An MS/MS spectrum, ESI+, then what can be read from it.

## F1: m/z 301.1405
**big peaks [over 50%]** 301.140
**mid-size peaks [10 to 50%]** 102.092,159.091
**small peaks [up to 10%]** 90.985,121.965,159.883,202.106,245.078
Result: Ion formula probably C16H22NaO4+. This scan alone may not settle the call. Retention time: 467 s. CE 30.

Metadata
Organism: Mus musculus
Mass spectrometer: Thermo Q Exactive Orbitrap
Treatment: unilateral ischemia-reperfusion (UIR)
Time: day 21 after surgery
Material: kidney
Method: positive mode
Strain: C57BL/6
Sample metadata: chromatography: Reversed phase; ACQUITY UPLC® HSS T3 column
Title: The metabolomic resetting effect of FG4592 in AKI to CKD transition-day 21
